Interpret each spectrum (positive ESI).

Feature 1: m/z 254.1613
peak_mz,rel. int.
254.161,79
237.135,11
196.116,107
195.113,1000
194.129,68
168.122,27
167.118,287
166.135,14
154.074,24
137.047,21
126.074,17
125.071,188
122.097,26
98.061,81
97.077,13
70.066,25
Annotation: [M+H]+ of C11H19N5O2; a weak lead is Verpacamide A, NC(N)=NCCCC1NC(=O)C2CCCN2C1=O or something close to it. Likely class: Carboxylic acids and derivatives. Retention 0.4 min.
Fragment ions: 98.061 = C5H8NO+; 125.071 = C6H9N2O+; 167.118 = C9H15N2O+; 194.129 = C10H16N3O+; 254.161 = C11H20N5O2+ (precursor)
Chance of each structure for C11H19N5O2 [M+H]+: Verpacamide A, NC(N)=NCCCC1NC(=O)C2CCCN2C1=O (58%); other (42%)

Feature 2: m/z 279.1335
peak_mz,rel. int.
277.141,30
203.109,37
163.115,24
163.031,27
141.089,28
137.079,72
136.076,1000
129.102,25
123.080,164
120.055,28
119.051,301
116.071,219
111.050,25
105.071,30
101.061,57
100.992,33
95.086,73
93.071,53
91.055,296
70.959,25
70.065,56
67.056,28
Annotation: [M+H]+ of C14H18N2O4; a weak lead is tyrosyl-proline, NC(Cc1ccc(O)cc1)C(=O)N1CCCC1C(=O)O or something close to it. Likely class: Carboxylic acids and derivatives. Retention 0.7 min.
Fragment ions: 70.065 = C4H8N+; 91.055 = C7H7+; 93.071 = C7H9+; 95.086 = C7H11+; 101.061 = C5H9O2+; 116.071 = C5H10NO2+; 119.051 = C8H7O+; 136.076 = C8H10NO+
Chance of each structure for C14H18N2O4 [M+H]+: tyrosyl-proline, NC(Cc1ccc(O)cc1)C(=O)N1CCCC1C(=O)O (59%); other (41%)

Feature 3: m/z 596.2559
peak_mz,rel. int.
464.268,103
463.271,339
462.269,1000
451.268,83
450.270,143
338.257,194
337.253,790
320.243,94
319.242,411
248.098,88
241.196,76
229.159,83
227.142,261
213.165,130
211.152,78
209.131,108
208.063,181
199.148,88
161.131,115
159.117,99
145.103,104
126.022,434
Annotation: [M+H]+ of C26H45NO10S2; a weak lead is 3-Sulfocholyltaurine, CC(CCC(=O)NCCS(=O)(=O)O)C1CCC2C3C(O)CC4CC(OS(=O)(=O)O)CCC4(C)C3CC(O)C12C or something close to it. Likely class: Steroids and steroid derivatives. Retention 3.5 min.
Fragment ions: 126.022 = C2H8NO3S+; 159.117 = C12H15+; 161.131 = C12H17+; 199.148 = C15H19+; 208.063 = C7H14NO4S+; 209.131 = C16H17+; 211.152 = C13H23S+; 227.142 = C16H19O+; 229.159 = C16H21O+
Chance of each structure for C26H45NO10S2 [M+H]+: 3-Sulfocholyltaurine, CC(CCC(=O)NCCS(=O)(=O)O)C1CCC2C3C(O)CC4CC(OS(=O)(=O)O)CCC4(C)C3CC(O)C12C (40%); CC(CCC(=O)NCCS(=O)(=O)O)C1CCC2C3C(OS(=O)(=O)O)CC4CC(O)CCC4(C)C3CC(O)C12C (13%); CC(CCC(=O)NCCS(=O)(=O)O)C1CCC2C3C(OS(=O)(=O)O)C(O)C4CC(O)CCC4(C)C3CCC12C (6%); other (41%)

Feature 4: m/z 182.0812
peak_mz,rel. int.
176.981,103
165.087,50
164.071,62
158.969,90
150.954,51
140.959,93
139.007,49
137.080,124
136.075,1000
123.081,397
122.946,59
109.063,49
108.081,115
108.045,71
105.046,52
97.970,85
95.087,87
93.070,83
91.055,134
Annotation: Ion C9H12NO3+, likely [M+H]+ of C9H11NO3; structure open. Retention 3.7 min.
Fragment ions: 91.055 = C7H7+; 93.070 = C7H9+; 95.087 = C7H11+; 108.045 = C6H6NO+; 108.081 = C7H10N+; 109.063 = C7H9O+; 136.075 = C8H10NO+; 164.071 = C9H10NO2+

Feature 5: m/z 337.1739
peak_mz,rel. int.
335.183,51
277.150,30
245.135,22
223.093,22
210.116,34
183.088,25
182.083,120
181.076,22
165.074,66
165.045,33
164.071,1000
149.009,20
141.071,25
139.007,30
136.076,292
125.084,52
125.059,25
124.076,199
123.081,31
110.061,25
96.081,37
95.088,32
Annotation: Best ion formula, uncertain: C17H25N2O5+. Retention 4.1 min.
Fragment ions: 124.076 = C7H10NO+; 136.076 = C8H10NO+; 164.071 = C9H10NO2+; 182.083 = C9H12NO3+

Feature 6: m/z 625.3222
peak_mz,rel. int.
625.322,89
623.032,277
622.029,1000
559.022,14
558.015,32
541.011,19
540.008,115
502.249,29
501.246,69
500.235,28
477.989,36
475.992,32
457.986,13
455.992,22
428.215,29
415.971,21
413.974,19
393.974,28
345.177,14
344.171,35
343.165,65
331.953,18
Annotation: Best ion formula, uncertain: C33H45N4O8+. This ion alone may not settle the call. Much of the strong signal is not assigned to this ion. Retention 4.2 min.

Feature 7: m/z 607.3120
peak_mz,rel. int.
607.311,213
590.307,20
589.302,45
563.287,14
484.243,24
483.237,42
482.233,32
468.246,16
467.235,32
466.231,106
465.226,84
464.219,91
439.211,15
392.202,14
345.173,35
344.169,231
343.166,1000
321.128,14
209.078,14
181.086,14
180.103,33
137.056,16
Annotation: Ion C33H43N4O7+, likely [M+H]+ of C33H42N4O7; structure open. Likely class: Tetrapyrroles and derivatives. Retention 4.3 min.
Fragment ions: 465.226 = C28H33O6+; 466.231 = C26H32N3O5+; 483.237 = C28H35O7+; 589.302 = C33H41N4O6+; 607.311 = C33H43N4O7+ (precursor)

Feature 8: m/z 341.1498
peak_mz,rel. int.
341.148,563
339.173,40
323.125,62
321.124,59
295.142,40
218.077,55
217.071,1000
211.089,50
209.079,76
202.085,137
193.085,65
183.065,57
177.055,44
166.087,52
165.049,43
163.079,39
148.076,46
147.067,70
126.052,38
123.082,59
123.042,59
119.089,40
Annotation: Ion C17H22N2NaO4+, likely [M+Na]+ of C17H22N2O4; structure open. This ion alone may not settle the call. Retention 4.3 min.
Fragment ions: 148.076 = C9H10NO+; 166.087 = C9H12NO2+; 177.055 = C10H9O3+; 211.089 = C13H11N2O+; 218.077 = C10H13NNaO3+; 341.148 = C17H22N2NaO4+ (precursor)

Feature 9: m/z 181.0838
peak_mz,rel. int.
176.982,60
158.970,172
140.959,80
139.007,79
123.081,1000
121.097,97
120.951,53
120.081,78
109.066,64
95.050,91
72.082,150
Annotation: Low-mass fragments fit 72.082 C4H10N+. Formula: undetermined. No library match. Retention 4.5 min.

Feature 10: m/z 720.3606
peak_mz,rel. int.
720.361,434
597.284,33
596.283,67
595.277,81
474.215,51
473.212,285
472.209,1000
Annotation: Formula candidates: C37H54NO13+ 0.12. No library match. Retention 4.5 min.

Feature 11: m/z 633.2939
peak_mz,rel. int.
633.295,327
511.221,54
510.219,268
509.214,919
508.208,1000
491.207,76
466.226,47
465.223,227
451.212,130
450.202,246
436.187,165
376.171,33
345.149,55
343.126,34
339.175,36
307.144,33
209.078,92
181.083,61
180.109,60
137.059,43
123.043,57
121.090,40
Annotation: Best ion formula, uncertain: C34H41N4O8+. Retention 4.6 min.
Fragment ions: 345.149 = C23H21O3+; 491.207 = C29H31O7+; 509.214 = C29H33O8+; 633.295 = C34H41N4O8+ (precursor)

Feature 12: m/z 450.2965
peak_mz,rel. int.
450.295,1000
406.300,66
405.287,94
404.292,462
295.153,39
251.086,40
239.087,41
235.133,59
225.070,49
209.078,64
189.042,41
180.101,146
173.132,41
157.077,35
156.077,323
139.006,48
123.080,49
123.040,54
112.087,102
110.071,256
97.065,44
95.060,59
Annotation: Best ion formula, uncertain: C24H40N3O5+. A better scan would help confirm this. Retention 4.7 min.
Fragment ions: 95.060 = C5H7N2+; 97.065 = C6H9O+; 110.071 = C5H8N3+; 112.087 = C5H10N3+; 156.077 = C6H10N3O2+; 157.077 = C10H9N2+; 173.132 = C13H17+; 180.101 = C10H14NO2+; 239.087 = C19H11+; 404.292 = C23H38N3O3+; 450.295 = C24H40N3O5+ (precursor)

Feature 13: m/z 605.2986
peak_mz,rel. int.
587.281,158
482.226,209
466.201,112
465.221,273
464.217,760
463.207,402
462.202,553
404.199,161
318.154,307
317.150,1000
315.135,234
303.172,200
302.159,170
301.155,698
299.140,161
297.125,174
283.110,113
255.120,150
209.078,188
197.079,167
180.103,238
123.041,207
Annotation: Ion C33H41N4O7+, likely [M+H]+ of C33H40N4O7; structure open. A better scan would help confirm this. Retention 4.8 min.
Fragment ions: 180.103 = C10H14NO2+; 404.199 = C24H26N3O3+; 463.207 = C28H31O6+; 482.226 = C26H32N3O6+; 587.281 = C33H39N4O6+

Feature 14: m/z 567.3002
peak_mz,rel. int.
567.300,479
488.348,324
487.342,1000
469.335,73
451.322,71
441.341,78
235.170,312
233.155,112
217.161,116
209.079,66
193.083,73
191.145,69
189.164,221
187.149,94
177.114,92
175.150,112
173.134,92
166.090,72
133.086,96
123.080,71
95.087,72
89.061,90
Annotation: Best ion formula, uncertain: C28H48NaO8S+. A better scan would help confirm this. Retention 5.3 min.
Fragment ions: 95.087 = C7H11+; 187.149 = C14H19+; 189.164 = C14H21+; 235.170 = C15H23O2+; 487.342 = C28H48NaO5+; 567.300 = C28H48NaO8S+ (precursor)

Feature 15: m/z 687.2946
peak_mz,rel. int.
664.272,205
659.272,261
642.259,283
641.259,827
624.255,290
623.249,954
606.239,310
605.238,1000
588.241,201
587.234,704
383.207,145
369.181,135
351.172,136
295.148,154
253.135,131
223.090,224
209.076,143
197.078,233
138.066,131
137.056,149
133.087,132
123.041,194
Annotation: Formula: undetermined. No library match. Retention 5.5 min.

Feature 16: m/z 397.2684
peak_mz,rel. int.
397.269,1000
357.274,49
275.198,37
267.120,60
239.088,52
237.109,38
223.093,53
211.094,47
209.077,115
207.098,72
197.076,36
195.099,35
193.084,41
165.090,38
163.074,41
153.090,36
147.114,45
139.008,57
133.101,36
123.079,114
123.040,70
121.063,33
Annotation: Best ion formula, uncertain: C24H38NaO3+. This ion alone may not settle the call. Retention 5.7 min.
Fragment ions: 165.090 = C10H13O2+; 207.098 = C10H16NaO3+; 397.269 = C24H38NaO3+ (precursor)

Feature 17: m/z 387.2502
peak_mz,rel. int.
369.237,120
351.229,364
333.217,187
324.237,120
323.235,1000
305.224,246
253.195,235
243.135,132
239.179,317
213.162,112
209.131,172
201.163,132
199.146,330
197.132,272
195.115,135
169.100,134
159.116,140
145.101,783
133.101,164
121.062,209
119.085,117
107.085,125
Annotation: Best ion formula, uncertain: C24H35O4+. Likely class: Steroids and steroid derivatives. A better scan would help confirm this. Retention 6.0 min.
Fragment ions: 107.085 = C8H11+; 119.085 = C9H11+; 133.101 = C10H13+; 145.101 = C11H13+; 159.116 = C12H15+; 169.100 = C13H13+; 197.132 = C15H17+; 199.146 = C15H19+; 201.163 = C15H21+; 209.131 = C16H17+; 213.162 = C16H21+; 239.179 = C18H23+; 243.135 = C16H19O2+; 253.195 = C19H25+; 305.224 = C23H29+; 323.235 = C23H31O+; 333.217 = C24H29O+; 351.229 = C24H31O2+
Chance of each structure: 3a-7,12-diketo-cholanic-acid, CC(CCC(=O)O)C1CCC2C3C(=O)CC4CC(O)CCC4(C)C3CC(=O)C12C as [M+H-H2O]+ (9%); 3,12-Dioxo-5beta-chol-7-en-24-oic Acid, CC(CCC(=O)O)C1CCC2C3=CCC4CC(=O)CCC4(C)C3CC(=O)C21C as [M+H]+ (7%); other (84%)

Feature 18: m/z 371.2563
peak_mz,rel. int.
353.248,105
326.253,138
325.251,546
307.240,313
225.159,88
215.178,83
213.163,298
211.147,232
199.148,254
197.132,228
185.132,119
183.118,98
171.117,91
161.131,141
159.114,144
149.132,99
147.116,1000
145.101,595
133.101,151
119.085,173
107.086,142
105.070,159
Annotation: The ion is C24H35O3+. Likely class: Steroids and steroid derivatives. A better scan would help confirm this. Retention 6.2 min.
Fragment ions: 105.070 = C8H9+; 107.086 = C8H11+; 119.085 = C9H11+; 133.101 = C10H13+; 145.101 = C11H13+; 147.116 = C11H15+; 149.132 = C11H17+; 161.131 = C12H17+; 171.117 = C13H15+; 183.118 = C14H15+; 185.132 = C14H17+; 197.132 = C15H17+; 199.148 = C15H19+; 211.147 = C16H19+; 213.163 = C16H21+; 215.178 = C16H23+; 307.240 = C23H31+; 325.251 = C23H33O+; 353.248 = C24H33O2+

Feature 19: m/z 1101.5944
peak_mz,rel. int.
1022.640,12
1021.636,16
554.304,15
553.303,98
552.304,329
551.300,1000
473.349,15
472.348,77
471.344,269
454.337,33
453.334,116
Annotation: Best ion formula, uncertain: C60H93O14S2+. Much of the strong signal is not assigned to this ion. Retention 6.2 min.

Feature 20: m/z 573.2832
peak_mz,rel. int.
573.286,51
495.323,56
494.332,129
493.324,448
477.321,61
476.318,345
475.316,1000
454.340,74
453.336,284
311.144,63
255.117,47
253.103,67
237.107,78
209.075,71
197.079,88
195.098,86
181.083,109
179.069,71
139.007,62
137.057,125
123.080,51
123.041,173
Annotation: Ion C30H46NaO7S+, likely [M+Na]+ of C30H46O7S; structure open. Retention 6.3 min.
Fragment ions: 139.007 = C3H7O4S+; 453.336 = C28H46NaO3+; 475.316 = C30H44NaO3+; 493.324 = C30H46NaO4+; 573.286 = C30H46NaO7S+ (precursor)

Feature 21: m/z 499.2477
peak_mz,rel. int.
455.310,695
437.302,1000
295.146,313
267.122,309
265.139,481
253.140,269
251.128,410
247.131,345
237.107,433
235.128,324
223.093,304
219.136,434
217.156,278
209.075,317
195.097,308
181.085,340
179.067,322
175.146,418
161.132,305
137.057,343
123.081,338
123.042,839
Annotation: Losses from the precursor: C12H20O10 to 175.146. Formula: undetermined. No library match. Retention 6.4 min.

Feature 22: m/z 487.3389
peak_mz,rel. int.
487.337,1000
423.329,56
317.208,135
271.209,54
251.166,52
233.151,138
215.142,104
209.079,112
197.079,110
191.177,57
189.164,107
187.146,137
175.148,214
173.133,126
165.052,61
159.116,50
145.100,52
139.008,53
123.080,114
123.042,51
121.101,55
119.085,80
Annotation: Ion C30H47O5+, likely [M+H]+ of C30H46O5; structure open. Likely class: Prenol lipids. A better scan would help confirm this. Retention 6.4 min.
Fragment ions: 119.085 = C9H11+; 121.101 = C9H13+; 145.100 = C11H13+; 159.116 = C12H15+; 173.133 = C13H17+; 175.148 = C13H19+; 187.146 = C14H19+; 189.164 = C14H21+; 215.142 = C15H19O+; 233.151 = C15H21O2+; 251.166 = C15H23O3+; 317.208 = C20H29O3+; 423.329 = C29H43O2+; 487.337 = C30H47O5+ (precursor)

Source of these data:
Source: Homo sapiens
Mass spectrometer: maXis
Preparation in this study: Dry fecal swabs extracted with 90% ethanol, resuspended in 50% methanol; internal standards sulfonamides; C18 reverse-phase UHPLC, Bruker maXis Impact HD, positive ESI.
Material: feces (swab extract)
Extract: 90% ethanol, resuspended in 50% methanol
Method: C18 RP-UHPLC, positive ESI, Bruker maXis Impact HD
Dataset: feeding study
